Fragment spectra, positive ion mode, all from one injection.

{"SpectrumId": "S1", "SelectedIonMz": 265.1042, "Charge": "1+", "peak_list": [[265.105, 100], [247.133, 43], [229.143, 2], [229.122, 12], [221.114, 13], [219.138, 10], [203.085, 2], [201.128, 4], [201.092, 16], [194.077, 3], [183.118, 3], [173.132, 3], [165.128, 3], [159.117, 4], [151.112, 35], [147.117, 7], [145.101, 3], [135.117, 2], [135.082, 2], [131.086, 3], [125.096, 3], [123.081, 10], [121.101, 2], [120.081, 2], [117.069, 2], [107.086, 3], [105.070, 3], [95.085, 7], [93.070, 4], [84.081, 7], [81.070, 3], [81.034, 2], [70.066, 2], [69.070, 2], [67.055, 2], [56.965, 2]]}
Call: Neutral losses: CO2 to 221.114. Small ions: 165.128 C11H17O+, 151.112 C10H15O+, 125.096 C8H13O+, 123.081 C8H11O+, 121.101 C9H13+, 107.086 C8H11+, 105.070 C8H9+, 95.085 C7H11+, 93.070 C7H9+, 81.070 C6H9+, 81.034 C5H5O+, 69.070 C5H9+, 67.055 C5H7+. Observed at 210 s.

{"SpectrumId": "S2", "SelectedIonMz": 637.2872, "Charge": "1+", "peak_list": [[480.212, 3], [462.205, 6], [437.228, 11], [436.223, 100, "C25H30N3O4+"], [339.133, 5, "C19H19N2O4+"], [338.126, 10], [337.118, 28, "C19H17N2O4+"], [313.152, 8], [312.145, 26, "C15H22NO6+"], [311.138, 88, "C18H19N2O3+"], [310.130, 4], [309.122, 4], [297.122, 4], [293.128, 3], [287.139, 5, "C16H19N2O3+"], [271.143, 8, "C16H19N2O2+"], [269.127, 3], [201.124, 5, "C9H17N2O3+"], [166.086, 15, "C9H12NO2+"], [164.071, 45, "C9H10NO2+"], [148.076, 9, "C9H10NO+"], [140.070, 3], [136.076, 6, "C8H10NO+"], [124.076, 9, "C7H10NO+"], [120.081, 5, "C8H10N+"], [86.097, 19, "C5H12N+"], [72.081, 5, "C4H10N+"], [70.065, 10, "C4H8N+"]]}
Call: C33H41N4O9+; most likely C33H40N4O9 as [M+H]+. No structure assigned. Confidence 0.77. Observed at 210 s.

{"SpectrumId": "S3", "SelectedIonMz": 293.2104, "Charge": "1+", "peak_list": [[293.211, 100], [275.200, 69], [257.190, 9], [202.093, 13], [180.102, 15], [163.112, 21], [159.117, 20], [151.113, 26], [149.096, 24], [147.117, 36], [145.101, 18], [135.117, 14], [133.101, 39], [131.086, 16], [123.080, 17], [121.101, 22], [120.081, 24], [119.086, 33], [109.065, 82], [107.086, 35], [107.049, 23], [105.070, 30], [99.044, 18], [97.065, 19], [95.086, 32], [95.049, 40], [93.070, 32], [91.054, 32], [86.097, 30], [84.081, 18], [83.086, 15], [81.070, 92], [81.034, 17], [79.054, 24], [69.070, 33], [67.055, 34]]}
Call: Neutral losses: H2O to 275.200. Small ions: 159.117 C12H15+, 147.117 C11H15+, 145.101 C11H13+, 135.117 C10H15+, 133.101 C10H13+, 131.086 C10H11+, 121.101 C9H13+, 119.086 C9H11+, 109.065 C7H9O+, 107.086 C8H11+, 107.049 C7H7O+, 105.070 C8H9+, 97.065 C6H9O+, 95.086 C7H11+, 95.049 C6H7O+, 93.070 C7H9+, 91.054 C7H7+, 86.097 C5H12N+, 84.081 C5H10N+, 83.086 C6H11+, 81.070 C6H9+, 81.034 C5H5O+, 79.054 C6H7+, 69.070 C5H9+, 67.055 C5H7+. Possible markers: 91.054 (benzyl or tropylium), 86.097 (leucine or isoleucine immonium), 84.081 (lysine or pipecolate immonium). Observed at 209 s.

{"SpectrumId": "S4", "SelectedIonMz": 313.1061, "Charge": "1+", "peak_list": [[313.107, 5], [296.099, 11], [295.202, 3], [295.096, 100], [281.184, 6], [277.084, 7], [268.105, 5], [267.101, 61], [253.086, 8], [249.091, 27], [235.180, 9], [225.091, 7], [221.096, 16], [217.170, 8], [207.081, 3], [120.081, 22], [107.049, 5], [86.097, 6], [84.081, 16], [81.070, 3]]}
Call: Neutral losses: H2O to 295.096, CH2O2 to 267.101, CH2O2 + H2O to 249.091. Small ions: 120.081 C8H10N+, 86.097 C5H12N+, 84.081 C5H10N+. Possible markers: 120.081 (phenylalanine immonium), 84.081 (lysine or pipecolate immonium). Ranked ion formulas (unconfirmed): C10H21N2O7S+ (score 0.24, explains 75%). Observed at 207 s.

{"SpectrumId": "S5", "SelectedIonMz": 651.3594, "Charge": "1+", "peak_list": [[500.275, 11, "C27H38N3O6+"], [482.265, 34, "C29H38O6+•"], [452.253, 26], [405.202, 12, "C21H29N2O6+"], [387.191, 29, "C21H27N2O5+"], [377.206, 17, "C20H29N2O5+"], [369.181, 44, "C21H25N2O4+"], [359.197, 57, "C20H27N2O4+"], [351.170, 16, "C21H23N2O3+"], [341.186, 81, "C20H25N2O3+"], [339.170, 34, "C20H23N2O3+"], [311.174, 75, "C19H23N2O2+"], [282.133, 8, "C14H20NO5+"], [264.123, 60, "C14H18NO4+"], [261.159, 14, "C15H21N2O2+"], [246.112, 9, "C14H16NO3+"], [233.166, 20, "C14H21N2O+"], [230.139, 14, "C11H20NO4+"], [230.118, 6, "C14H16NO2+"], [229.155, 23, "C11H21N2O3+"], [228.103, 19, "C14H14NO2+"], [212.128, 34, "C11H18NO3+"], [198.092, 15, "C13H12NO+"], [194.118, 14, "C11H16NO2+"], [164.107, 11, "C10H14NO+"], [159.092, 14, "C10H11N2+"], [136.076, 8, "C8H10NO+"], [129.102, 8, "C6H13N2O+"], [120.081, 32, "C8H10N+"], [116.071, 48, "C5H10NO2+"], [87.055, 7, "C3H7N2O+"], [86.096, 100, "C5H12N+"], [84.081, 17, "C5H10N+"], [72.081, 18, "C4H10N+"], [70.065, 28, "C4H8N+"], [69.070, 5, "C5H9+"]]}
Call: Ion formula probably C32H51N4O10+. Confidence 0.64. Observed at 207 s.

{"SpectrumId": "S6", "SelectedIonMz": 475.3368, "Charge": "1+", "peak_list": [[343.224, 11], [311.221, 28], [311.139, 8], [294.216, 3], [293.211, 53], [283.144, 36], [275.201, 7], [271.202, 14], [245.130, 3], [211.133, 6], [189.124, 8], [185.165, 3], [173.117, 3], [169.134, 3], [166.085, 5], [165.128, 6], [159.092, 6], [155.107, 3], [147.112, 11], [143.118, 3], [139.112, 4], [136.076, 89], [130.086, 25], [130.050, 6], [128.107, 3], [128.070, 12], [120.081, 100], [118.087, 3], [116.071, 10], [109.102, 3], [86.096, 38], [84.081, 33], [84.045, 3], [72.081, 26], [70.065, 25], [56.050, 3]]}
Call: Small ions: 165.128 C11H17O+, 159.092 C10H11N2+, 147.112 C6H15N2O2+, 136.076 C8H10NO+, 130.086 C6H12NO2+, 130.050 C5H8NO3+, 120.081 C8H10N+, 116.071 C5H10NO2+, 86.096 C5H12N+, 84.081 C5H10N+, 72.081 C4H10N+, 70.065 C4H8N+. Possible markers: 136.076 (tyrosine immonium), 120.081 (phenylalanine immonium), 86.096 (leucine or isoleucine immonium). Ranked ion formulas (unconfirmed): C24H47N2O7+ (score 0.21, explains 80%). Observed at 206 s.

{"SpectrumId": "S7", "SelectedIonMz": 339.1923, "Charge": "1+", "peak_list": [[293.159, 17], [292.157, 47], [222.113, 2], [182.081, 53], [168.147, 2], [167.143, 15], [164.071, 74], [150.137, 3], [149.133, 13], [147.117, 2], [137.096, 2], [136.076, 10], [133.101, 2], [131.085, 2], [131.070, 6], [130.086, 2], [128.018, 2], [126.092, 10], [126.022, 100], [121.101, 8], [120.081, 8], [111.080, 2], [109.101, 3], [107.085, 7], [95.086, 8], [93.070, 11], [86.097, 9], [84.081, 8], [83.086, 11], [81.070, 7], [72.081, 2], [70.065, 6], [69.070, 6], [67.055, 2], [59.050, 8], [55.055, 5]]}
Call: The ion is C20H28NaO3+. Another ion of the same compound would help confirm this. Much of the strong signal is not assigned to this ion. Observed at 207 s.

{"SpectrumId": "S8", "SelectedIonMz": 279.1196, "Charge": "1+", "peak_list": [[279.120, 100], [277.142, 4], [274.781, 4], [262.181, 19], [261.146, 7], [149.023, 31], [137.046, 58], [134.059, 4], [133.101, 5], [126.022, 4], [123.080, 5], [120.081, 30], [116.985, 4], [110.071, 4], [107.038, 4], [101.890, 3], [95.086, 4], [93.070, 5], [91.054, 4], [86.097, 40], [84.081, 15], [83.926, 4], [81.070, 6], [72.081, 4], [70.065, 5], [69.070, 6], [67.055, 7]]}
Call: Small ions: 133.101 C10H13+, 123.080 C8H11O+, 120.081 C8H10N+, 110.071 C5H8N3+, 95.086 C7H11+, 93.070 C7H9+, 91.054 C7H7+, 86.097 C5H12N+, 84.081 C5H10N+, 81.070 C6H9+, 72.081 C4H10N+, 70.065 C4H8N+, 69.070 C5H9+, 67.055 C5H7+. Possible markers: 120.081 (phenylalanine immonium), 86.097 (leucine or isoleucine immonium), 84.081 (lysine or pipecolate immonium). Ranked ion formulas (unconfirmed): C11H15N6O3+ (score 0.25, explains 83%). Observed at 209 s.

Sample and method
Organism or sample type: Mus musculus
Mass spectrometer: Q Exactive
Preparation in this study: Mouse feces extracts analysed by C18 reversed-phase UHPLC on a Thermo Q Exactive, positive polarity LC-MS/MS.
This injection: material: feces; medium: normal chow diet; genotype: wild type
Dataset: SEED - Fpr1
